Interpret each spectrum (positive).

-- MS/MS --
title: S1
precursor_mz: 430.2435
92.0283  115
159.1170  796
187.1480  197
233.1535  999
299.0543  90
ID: Tentatively sonchuside A, CC1=CCC(OC2OC(CO)C(O)C(O)C2O)C(C)=CC2OC(=O)C(C)C2CC1 or a related isomer (C21H32O8, [M+NH4]+). Class: Prenol lipids.
Ranked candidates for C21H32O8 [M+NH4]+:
sonchuside A, CC1=CCC(OC2OC(CO)C(O)C(O)C2O)C(C)=CC2OC(=O)C(C)C2CC1 (13%)
none of these (87%)

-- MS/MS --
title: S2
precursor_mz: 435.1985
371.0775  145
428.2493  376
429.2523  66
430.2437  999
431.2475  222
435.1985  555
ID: Composition C21H32NaO8+; not identified further. This ion alone may not settle the call. Some main peaks are unassigned, so the spectrum may be mixed.

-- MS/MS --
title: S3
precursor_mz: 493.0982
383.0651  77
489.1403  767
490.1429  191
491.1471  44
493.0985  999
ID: Best ion formula, uncertain: C22H21O13+. This scan alone may not settle the call.

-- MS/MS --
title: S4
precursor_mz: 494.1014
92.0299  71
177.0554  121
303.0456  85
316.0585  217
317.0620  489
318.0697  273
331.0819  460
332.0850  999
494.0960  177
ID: Losses from the precursor: C6H8O6 to 318.0697. Best ion formula, uncertain: C22H21O13+. What was isolated is the M+1 isotope of that ion.

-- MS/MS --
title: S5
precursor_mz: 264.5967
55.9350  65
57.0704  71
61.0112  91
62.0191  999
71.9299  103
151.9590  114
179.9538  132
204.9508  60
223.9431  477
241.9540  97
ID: Likely inorganic or metal-containing ion.

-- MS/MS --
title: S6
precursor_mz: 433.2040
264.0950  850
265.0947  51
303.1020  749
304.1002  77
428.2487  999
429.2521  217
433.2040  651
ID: Composition C18H34NaO10+; not identified further. This ion alone may not settle the call. Some main peaks are unassigned, so the spectrum may be mixed.

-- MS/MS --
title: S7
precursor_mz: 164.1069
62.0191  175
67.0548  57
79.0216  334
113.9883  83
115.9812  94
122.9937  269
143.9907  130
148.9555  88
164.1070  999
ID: Best ion formula, uncertain: C10H14NO+.

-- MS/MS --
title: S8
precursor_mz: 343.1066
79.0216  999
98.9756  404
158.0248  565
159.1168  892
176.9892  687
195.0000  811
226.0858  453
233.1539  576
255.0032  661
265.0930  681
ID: Fragments with one fitting formula: 159.1168 C12H15+. Formula: undetermined. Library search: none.

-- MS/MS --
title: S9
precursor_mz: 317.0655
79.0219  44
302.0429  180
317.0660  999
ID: Composition C16H13O7+; not identified further. This scan alone may not settle the call.

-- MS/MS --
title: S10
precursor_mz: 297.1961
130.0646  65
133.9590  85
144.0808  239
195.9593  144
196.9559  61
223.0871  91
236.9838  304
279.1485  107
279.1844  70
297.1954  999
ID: Composition C19H25N2O+; not identified further.

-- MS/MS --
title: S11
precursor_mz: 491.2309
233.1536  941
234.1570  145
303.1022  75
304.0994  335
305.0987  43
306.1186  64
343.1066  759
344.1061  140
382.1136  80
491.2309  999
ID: Ion C22H36NO11+, likely [M+NH4]+ of C22H32O11; structure open. What was isolated is the M+1 isotope of that ion.

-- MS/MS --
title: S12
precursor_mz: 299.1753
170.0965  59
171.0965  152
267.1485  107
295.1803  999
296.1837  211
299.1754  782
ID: Losses from the precursor: CH4O to 267.1485. Best ion formula, uncertain: C18H23N2O2+. This scan alone may not settle the call. Some main peaks are unassigned, so the spectrum may be mixed.

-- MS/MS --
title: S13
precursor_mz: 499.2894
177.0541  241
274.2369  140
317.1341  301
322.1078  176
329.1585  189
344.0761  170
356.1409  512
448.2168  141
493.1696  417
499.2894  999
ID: Composition C26H43O9+; not identified further. This scan alone may not settle the call. Some main peaks are unassigned, so the spectrum may be mixed.

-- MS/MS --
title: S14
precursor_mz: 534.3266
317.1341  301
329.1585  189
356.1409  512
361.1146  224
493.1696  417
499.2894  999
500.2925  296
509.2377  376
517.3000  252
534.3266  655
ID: Losses from the precursor: NH3 to 517.3000, H2O + NH3 to 499.2894. Composition C26H48NO10+; not identified further. This scan alone may not settle the call.

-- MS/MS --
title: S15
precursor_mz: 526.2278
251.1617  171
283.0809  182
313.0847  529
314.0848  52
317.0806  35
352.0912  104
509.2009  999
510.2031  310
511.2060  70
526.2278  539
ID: Losses from the precursor: NH3 to 509.2009. Ion C25H36NO11+, likely [M+NH4]+ of C25H32O11; structure open. This scan alone may not settle the call.
Ranked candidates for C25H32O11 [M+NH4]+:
O=C(O)CC1CCC(=O)C1CC=CCCOC1OC(COC(=O)c2ccc(O)cc2)C(O)C(O)C1O (in silico) (17%)
none of these (83%)

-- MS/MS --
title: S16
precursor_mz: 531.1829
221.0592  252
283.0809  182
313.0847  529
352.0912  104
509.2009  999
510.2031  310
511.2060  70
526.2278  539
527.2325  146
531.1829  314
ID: Composition C25H32NaO11+; not identified further. This ion alone may not settle the call. Some main peaks are unassigned, so the spectrum may be mixed.

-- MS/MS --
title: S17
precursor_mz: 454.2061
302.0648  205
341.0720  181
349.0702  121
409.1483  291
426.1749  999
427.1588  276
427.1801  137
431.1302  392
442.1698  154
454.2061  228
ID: Losses from the precursor: C2H4 to 426.1749, C2H7N to 409.1483. Formula: undetermined. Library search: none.

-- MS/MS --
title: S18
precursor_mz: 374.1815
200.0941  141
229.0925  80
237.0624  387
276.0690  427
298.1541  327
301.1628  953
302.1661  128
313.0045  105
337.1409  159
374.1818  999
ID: Composition C17H28NO8+; not identified further. This scan alone may not settle the call.

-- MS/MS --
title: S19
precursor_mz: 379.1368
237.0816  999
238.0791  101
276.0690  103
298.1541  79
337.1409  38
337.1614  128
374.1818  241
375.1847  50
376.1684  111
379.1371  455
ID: Composition C17H24NaO8+; not identified further. This ion alone may not settle the call. Some main peaks are unassigned, so the spectrum may be mixed.

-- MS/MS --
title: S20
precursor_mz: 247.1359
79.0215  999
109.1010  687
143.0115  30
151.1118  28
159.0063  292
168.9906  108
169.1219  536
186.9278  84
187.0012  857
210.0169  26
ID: Fragments with one fitting formula: 169.1219 C10H17O2+, 109.1010 C8H13+. Formula: undetermined. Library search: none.

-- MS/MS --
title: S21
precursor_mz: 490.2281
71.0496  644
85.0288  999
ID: Ion C22H36NO11+, likely [M+NH4]+ of C22H32O11; structure open.
Ranked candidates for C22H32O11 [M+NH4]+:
Eugenol rutinoside, C=CCc1ccc(OC2OC(COC3OC(C)C(O)C(O)C3O)C(O)C(O)C2O)c(OC)c1 (21%)
none of these (79%)

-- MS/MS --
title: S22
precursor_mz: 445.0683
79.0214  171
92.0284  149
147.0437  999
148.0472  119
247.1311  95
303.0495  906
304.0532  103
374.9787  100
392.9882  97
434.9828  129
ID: Best ion formula, uncertain: C22H18ClO8+.

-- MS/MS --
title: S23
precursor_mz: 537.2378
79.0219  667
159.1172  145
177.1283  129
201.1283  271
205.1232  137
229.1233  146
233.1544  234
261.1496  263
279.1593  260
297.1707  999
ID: Fragments with one fitting formula: 159.1172 C12H15+. Formula: undetermined. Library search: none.

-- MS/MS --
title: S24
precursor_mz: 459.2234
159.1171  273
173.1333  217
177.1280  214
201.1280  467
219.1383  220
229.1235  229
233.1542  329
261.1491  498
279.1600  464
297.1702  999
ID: Losses from the precursor: C6H10O5 to 297.1702, C6H12O6 to 279.1600. Best ion formula, uncertain: C22H35O10+.

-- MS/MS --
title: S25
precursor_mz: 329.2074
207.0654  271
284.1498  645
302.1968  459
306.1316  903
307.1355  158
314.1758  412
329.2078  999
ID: Losses from the precursor: HCN to 302.1968, C2H7N to 284.1498. Formula: undetermined. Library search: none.

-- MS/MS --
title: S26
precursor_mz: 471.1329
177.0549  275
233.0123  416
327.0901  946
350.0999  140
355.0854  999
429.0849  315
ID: Formula candidates: C21H29O8P2+ 0.85. If right, neutral C21H28O8P2, [M+H]+. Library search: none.

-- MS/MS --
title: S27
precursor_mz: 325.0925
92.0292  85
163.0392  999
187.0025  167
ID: Losses from the precursor: C6H10O5 to 163.0392. Best ion formula, uncertain: C15H17O8+. May be an in-source fragment.

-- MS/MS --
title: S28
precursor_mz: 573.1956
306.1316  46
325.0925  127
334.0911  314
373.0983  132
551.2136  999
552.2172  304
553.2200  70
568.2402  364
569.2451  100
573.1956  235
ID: Composition C27H34NaO12+; not identified further. This ion alone may not settle the call. Some main peaks are unassigned, so the spectrum may be mixed.

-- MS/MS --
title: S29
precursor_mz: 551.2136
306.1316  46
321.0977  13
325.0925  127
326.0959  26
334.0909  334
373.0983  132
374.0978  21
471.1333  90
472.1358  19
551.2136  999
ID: Composition C27H35O12+; not identified further. This scan alone may not settle the call.

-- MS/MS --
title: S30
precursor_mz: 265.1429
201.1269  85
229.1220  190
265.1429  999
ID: Losses from the precursor: 2 H2O to 229.1220, CH2O2 + H2O to 201.1269. Ion C15H21O4+, likely [M+H]+ of C15H20O4; structure open. This scan alone may not settle the call.

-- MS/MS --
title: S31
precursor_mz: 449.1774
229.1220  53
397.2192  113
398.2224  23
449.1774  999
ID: Composition C21H30NaO9+; not identified further. This ion alone may not settle the call.

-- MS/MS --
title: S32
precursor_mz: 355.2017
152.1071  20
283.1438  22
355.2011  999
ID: Composition C21H27N2O3+; not identified further. This scan alone may not settle the call.

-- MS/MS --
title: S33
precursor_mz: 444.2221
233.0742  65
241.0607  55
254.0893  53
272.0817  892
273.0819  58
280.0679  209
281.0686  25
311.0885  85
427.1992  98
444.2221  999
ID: Composition C21H34NO9+; not identified further. This scan alone may not settle the call.

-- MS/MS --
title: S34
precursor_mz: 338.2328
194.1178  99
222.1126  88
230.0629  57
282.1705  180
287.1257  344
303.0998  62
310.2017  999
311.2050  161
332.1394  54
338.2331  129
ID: Losses from the precursor: C2H4 to 310.2017, C4H8 to 282.1705. Best ion formula, uncertain: C19H32NO4+.
